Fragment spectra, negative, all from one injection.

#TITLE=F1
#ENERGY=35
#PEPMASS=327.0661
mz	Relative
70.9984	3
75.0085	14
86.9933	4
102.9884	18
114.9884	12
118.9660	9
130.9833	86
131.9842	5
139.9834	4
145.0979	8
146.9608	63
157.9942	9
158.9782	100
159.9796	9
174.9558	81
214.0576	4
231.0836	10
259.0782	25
No confident formula. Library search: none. The spectrum may be mixed. tR 0.6 min.

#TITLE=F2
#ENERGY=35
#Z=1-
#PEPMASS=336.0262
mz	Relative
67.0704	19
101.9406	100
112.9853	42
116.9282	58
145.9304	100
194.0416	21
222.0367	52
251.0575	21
Likely inorganic or metal-containing ion. Confidence 0.65. tR 0.6 min.

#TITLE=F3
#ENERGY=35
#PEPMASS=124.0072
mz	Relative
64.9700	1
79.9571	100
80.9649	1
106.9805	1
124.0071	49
Tentatively Taurine, NCCS(=O)(=O)O (C2H7NO3S, [M-H]-). Class: Organic sulfonic acids and derivatives. Confidence 0.56. tR 0.7 min.
Candidates for C2H7NO3S [M-H]-, with the chance of each: Taurine, NCCS(=O)(=O)O: 56%; something else: 44%

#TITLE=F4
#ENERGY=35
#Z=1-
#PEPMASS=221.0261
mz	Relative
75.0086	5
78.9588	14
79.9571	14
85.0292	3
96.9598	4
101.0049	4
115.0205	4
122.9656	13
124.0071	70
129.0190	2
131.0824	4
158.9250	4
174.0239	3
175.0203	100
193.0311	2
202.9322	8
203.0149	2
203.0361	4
Precursor loses CH2O2 to 175.0203. No confident formula. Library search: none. tR 0.7 min.

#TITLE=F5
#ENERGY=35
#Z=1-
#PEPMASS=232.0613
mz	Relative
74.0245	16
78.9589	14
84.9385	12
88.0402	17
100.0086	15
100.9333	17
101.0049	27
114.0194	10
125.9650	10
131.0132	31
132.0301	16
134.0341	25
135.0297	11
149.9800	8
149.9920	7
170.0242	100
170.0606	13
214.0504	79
Precursor loses H2O to 214.0504. Candidate ion formulas, none certain: C12H10NO4- (score 0.94, explains 50%). If right, neutral C12H11NO4, [M-H]-. Under C12H10NO4-: assigned ions: 214.0504 C12H8NO3-, 170.0606 C11H8NO-, 132.0301 C4H6NO4-, 114.0194 C4H4NO3-, 74.0245 C2H4NO2-. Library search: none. tR 0.8 min.

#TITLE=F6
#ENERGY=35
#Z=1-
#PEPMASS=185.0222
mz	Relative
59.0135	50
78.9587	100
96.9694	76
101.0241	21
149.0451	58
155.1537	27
Likely inorganic or metal-containing ion. Confidence 0.80. tR 0.8 min.

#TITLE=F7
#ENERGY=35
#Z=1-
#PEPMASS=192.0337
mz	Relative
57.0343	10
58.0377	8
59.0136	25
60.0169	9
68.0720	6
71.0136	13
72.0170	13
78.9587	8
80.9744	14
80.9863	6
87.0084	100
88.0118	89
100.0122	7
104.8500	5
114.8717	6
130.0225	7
No confident formula. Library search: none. tR 1.0 min.

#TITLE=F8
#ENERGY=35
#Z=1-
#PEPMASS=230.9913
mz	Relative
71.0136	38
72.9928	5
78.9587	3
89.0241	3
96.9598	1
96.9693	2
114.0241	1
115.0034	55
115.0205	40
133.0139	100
C4H8O9P-; most likely C4H9O9P as [M-H]-. No structure assigned. Confidence 0.85. tR 1.0 min.
Peak assignments: 71.0136 C3H3O2-; 72.9928 C2HO3-; 115.0034 C4H3O4-; 133.0139 C4H5O5- (loss of H3PO4)

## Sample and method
Organism: Homo sapiens
Instrument: Thermo Fusion Tribrid Orbitrap
This injection: treatment: before FMT-AID; material: colon biopsy; clinical group: ulcerative colitis; sample source: Biopsy; chromatography: Reversed phase; ACQUITY UPLC CSH C18 (100 x 1 mm, 1.7 um); factor: Pre-FMT
Title: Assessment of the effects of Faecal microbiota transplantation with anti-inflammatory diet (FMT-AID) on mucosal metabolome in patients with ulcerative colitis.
